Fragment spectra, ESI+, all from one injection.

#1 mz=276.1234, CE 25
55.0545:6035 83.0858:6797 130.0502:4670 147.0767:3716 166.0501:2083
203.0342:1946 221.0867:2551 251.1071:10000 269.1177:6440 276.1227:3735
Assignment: Composition C15H18NO4+; not identified further. This scan alone may not settle the call.

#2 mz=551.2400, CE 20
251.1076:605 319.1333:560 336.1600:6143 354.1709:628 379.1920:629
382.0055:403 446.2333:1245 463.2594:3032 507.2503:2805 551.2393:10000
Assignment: C30H35N2O8+; most likely C15H17NO4 as [2M+H]+. No structure assigned. Another ion of the same compound would help confirm this.
Peak assignments: m/z 251.1076 C17H15O2+ | m/z 319.1333 C21H19O3+ | m/z 336.1600 C21H22NO3+ | m/z 354.1709 C21H24NO4+ | m/z 379.1920 C24H27O4+ | m/z 446.2333 C28H32NO4+ | m/z 463.2594 C28H35N2O4+ loss of C2O4 | m/z 507.2503 C29H35N2O6+ loss of CO2 | m/z 551.2393 precursor

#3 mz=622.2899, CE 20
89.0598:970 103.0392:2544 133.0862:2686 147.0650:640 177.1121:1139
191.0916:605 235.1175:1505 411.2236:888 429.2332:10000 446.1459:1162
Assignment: C24H48NO17+; most likely C24H44O17 as [M+NH4]+. No structure assigned.
Peak assignments: m/z 89.0598 C4H9O2+ | m/z 103.0392 C4H7O3+ | m/z 133.0862 C6H13O3+ | m/z 147.0650 C6H11O4+ | m/z 177.1121 C8H17O4+ | m/z 191.0916 C8H15O5+ | m/z 235.1175 C10H19O6+ | m/z 411.2236 C18H35O10+ | m/z 429.2332 C18H37O11+
Structure candidates for C24H44O17 [M+NH4]+, most likely first: O=C(COCCOCCOCCOCCOCCOCCOCCOCCO)OC1OC(C(=O)O)C(O)C(O)C1O (in silico), p=0.17 | something else, p=0.83

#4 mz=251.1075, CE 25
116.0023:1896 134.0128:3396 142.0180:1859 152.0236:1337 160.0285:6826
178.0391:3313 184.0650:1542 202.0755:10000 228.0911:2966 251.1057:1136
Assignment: Likely calcium adduct ion: CaC11H19N2O2+.

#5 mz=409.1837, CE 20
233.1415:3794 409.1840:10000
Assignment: Composition C16H34KO9+; not identified further. Another ion of the same compound would help confirm this.

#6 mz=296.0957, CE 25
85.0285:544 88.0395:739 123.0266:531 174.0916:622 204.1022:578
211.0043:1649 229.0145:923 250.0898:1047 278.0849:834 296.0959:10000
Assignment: Precursor loses H2O to 278.0849, CH2O2 to 250.0898. By mass alone: 88.0395 C3H6NO2+, 85.0285 C4H5O2+.

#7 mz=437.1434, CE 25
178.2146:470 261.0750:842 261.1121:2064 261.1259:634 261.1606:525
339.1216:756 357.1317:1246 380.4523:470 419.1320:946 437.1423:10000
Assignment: Best ion formula, uncertain: C19H26NaO10+. This scan alone may not settle the call.
Peak assignments: m/z 261.1121 C15H17O4+ | m/z 357.1317 C18H22NaO6+ loss of CH4O4 | m/z 419.1320 C19H24NaO9+ loss of H2O | m/z 437.1423 precursor

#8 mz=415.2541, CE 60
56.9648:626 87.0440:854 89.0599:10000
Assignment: Tentatively Nonaethylene glycol, OCCOCCOCCOCCOCCOCCOCCOCCOCCO (C18H38O10, [M+H]+). This scan alone may not settle the call.
Peak assignments: m/z 87.0440 C4H7O2+ | m/z 89.0599 C4H9O2+
Structure candidates for C18H38O10 [M+H]+, most likely first: Nonaethylene glycol, OCCOCCOCCOCCOCCOCCOCCOCCOCCO, p=0.70 | something else, p=0.30

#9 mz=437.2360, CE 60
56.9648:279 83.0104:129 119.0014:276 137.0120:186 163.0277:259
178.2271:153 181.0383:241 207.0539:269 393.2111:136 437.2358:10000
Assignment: Composition C18H38NaO10+; not identified further. Another ion of the same compound would help confirm this.

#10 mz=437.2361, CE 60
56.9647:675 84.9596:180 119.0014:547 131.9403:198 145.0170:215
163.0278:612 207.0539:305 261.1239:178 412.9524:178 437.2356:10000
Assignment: Composition C18H38NaO10+; not identified further. Another ion of the same compound would help confirm this.

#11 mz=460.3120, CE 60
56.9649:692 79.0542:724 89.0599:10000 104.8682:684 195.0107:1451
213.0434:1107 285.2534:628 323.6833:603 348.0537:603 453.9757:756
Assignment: C20H46NO10+; most likely C20H42O10 as [M+NH4]+. No structure assigned. This scan alone may not settle the call.
Peak assignments: m/z 79.0542 C6H7+ | m/z 89.0599 C4H9O2+
Structure candidates for C20H42O10 [M+NH4]+, most likely first: OCCOCCOCCOCCOCCCCOCCOCCOCCOCCO, p=0.43 | PEG-10EO, CCOCCOCCOCCOCCOCCOCCOCCOCCOCCO, p=0.07 | something else, p=0.50

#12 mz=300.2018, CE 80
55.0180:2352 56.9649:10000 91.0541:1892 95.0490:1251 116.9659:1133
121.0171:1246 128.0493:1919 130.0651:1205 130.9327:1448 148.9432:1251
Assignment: Best ion formula, uncertain: C12H30NO7+. This scan alone may not settle the call. Some main peaks are unassigned, so the spectrum may be mixed.

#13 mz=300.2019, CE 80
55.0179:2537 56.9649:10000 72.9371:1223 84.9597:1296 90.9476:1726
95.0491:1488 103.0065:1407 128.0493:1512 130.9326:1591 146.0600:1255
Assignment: Best ion formula, uncertain: C12H30NO7+. This scan alone may not settle the call. Some main peaks are unassigned, so the spectrum may be mixed.

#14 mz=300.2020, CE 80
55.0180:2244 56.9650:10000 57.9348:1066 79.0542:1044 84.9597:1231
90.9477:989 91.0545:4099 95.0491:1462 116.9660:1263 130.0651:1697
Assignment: Best ion formula, uncertain: C12H30NO7+. This scan alone may not settle the call. Some main peaks are unassigned, so the spectrum may be mixed.

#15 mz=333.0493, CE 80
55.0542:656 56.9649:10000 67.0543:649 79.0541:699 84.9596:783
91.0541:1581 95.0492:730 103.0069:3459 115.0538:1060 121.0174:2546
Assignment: Likely calcium adduct ion: CaC11H17O9+. This scan alone may not settle the call.

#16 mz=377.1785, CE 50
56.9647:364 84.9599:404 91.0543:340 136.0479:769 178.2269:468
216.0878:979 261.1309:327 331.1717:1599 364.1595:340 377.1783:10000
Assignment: Composition C15H30NaO9+; not identified further. Another ion of the same compound would help confirm this.

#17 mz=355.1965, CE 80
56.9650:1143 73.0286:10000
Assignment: Best ion formula, uncertain: C15H31O9+.
Peak assignments: m/z 73.0286 C3H5O2+
Structure candidates for C15H30O9 [M+H]+, most likely first: O=C(O)CCOCCOCCOCCOCCOCCOCCO, p=0.20 | O=COCCOCCOCCOCCOCCOCCOCCO (in silico), p=0.07 | something else, p=0.73

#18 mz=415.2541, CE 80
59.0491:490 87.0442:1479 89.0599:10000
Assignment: Tentatively Nonaethylene glycol, OCCOCCOCCOCCOCCOCCOCCOCCOCCO (C18H38O10, [M+H]+).
Peak assignments: m/z 59.0491 C3H7O+ | m/z 87.0442 C4H7O2+ | m/z 89.0599 C4H9O2+
Structure candidates for C18H38O10 [M+H]+, most likely first: Nonaethylene glycol, OCCOCCOCCOCCOCCOCCOCCOCCOCCO, p=0.66 | something else, p=0.34

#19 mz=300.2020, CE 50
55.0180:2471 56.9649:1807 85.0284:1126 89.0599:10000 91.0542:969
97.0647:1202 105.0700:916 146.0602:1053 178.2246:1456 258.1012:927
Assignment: Tentatively Hexaethylene glycol, OCCOCCOCCOCCOCCOCCO (C12H26O7, [M+NH4]+). This scan alone may not settle the call.
Peak assignments: m/z 55.0180 C3H3O+ | m/z 85.0284 C4H5O2+ | m/z 89.0599 C4H9O2+ | m/z 91.0542 C7H7+ | m/z 97.0647 C6H9O+ | m/z 105.0700 C8H9+
Structure candidates for C12H26O7 [M+NH4]+, most likely first: Hexaethylene glycol, OCCOCCOCCOCCOCCOCCO, p=0.58 | something else, p=0.42

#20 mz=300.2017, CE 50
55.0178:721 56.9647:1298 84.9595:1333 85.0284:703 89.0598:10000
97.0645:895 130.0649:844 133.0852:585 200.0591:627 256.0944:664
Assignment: Tentatively Hexaethylene glycol, OCCOCCOCCOCCOCCOCCO or a related isomer (C12H26O7, [M+NH4]+).
Peak assignments: m/z 55.0178 C3H3O+ | m/z 85.0284 C4H5O2+ | m/z 89.0598 C4H9O2+ | m/z 97.0645 C6H9O+ | m/z 133.0852 C6H13O3+
Structure candidates for C12H26O7 [M+NH4]+, most likely first: Hexaethylene glycol, OCCOCCOCCOCCOCCOCCO, p=0.44 | something else, p=0.56

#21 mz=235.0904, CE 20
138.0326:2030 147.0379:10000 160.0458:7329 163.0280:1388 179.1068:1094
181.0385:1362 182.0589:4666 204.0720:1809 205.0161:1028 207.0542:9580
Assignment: No annotation.

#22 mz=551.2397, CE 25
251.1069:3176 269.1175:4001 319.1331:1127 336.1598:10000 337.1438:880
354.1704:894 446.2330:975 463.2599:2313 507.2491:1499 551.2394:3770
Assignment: C30H35N2O8+; most likely C15H17NO4 as [2M+H]+. No structure assigned. Another ion of the same compound would help confirm this.
Peak assignments: m/z 251.1069 C17H15O2+ | m/z 269.1175 C17H17O3+ | m/z 319.1331 C21H19O3+ | m/z 336.1598 C21H22NO3+ | m/z 337.1438 C21H21O4+ | m/z 354.1704 C21H24NO4+ | m/z 446.2330 C28H32NO4+ | m/z 463.2599 C28H35N2O4+ loss of C2O4 | m/z 507.2491 C29H35N2O6+ loss of CO2 | m/z 551.2394 precursor

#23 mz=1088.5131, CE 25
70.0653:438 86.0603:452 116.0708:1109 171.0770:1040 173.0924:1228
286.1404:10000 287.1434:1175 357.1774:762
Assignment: By mass alone: 173.0924 C7H13N2O3+, 171.0770 C7H11N2O3+, 116.0708 C5H10NO2+.

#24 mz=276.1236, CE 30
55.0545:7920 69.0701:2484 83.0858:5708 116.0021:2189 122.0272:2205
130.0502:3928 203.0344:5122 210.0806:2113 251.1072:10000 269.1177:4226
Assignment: Composition C15H18NO4+; not identified further. This scan alone may not settle the call. Some main peaks are unassigned, so the spectrum may be mixed.

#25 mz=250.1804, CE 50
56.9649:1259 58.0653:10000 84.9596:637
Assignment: Tentatively N,O-Desmethyltramadol, CN(C)CC1CCCCC1(O)c1cccc(O)c1 (C15H23NO2, [M+H]+). This scan alone may not settle the call.
Peak assignments: m/z 58.0653 C3H8N+
Structure candidates for C15H23NO2 [M+H]+, most likely first: N,O-Desmethyltramadol, CN(C)CC1CCCCC1(O)c1cccc(O)c1, p=0.67 | something else, p=0.33

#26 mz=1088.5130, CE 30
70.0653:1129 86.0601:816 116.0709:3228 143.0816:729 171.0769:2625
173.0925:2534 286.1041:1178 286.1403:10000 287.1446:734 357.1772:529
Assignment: By mass alone: 173.0925 C7H13N2O3+, 171.0769 C7H11N2O3+, 143.0816 C6H11N2O2+, 116.0709 C5H10NO2+, 86.0601 C4H8NO+, 70.0653 C4H8N+.

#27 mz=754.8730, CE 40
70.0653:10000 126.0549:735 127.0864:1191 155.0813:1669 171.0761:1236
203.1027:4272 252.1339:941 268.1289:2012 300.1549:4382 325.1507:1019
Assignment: By mass alone: 155.0813 C7H11N2O2+, 127.0864 C6H11N2O+, 126.0549 C6H8NO2+, 70.0653 C4H8N+. Often a marker: 70.0653 (proline immonium); isomers are possible.

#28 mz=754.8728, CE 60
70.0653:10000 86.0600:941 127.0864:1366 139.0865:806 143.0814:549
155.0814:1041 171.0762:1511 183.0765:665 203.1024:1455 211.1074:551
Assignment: By mass alone: 171.0762 C7H11N2O3+, 155.0814 C7H11N2O2+, 143.0814 C6H11N2O2+, 139.0865 C7H11N2O+, 127.0864 C6H11N2O+, 86.0600 C4H8NO+, 70.0653 C4H8N+. Often a marker: 70.0653 (proline immonium); isomers are possible.

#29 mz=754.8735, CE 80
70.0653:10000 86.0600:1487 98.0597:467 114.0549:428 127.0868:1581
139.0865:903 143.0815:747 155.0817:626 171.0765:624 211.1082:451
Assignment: By mass alone: 171.0765 C7H11N2O3+, 155.0817 C7H11N2O2+, 143.0815 C6H11N2O2+, 139.0865 C7H11N2O+, 127.0868 C6H11N2O+, 86.0600 C4H8NO+, 70.0653 C4H8N+. Often a marker: 70.0653 (proline immonium); isomers are possible.

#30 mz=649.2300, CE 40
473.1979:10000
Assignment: Precursor loses C6H8O6 to 473.1979. Ranked ion formulas (unconfirmed): C23H41N2O19+ (94% of fragment height). Top candidate: [M+H]+ of C23H40N2O19.

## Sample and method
Organism listed for the study: Homo sapiens
Study: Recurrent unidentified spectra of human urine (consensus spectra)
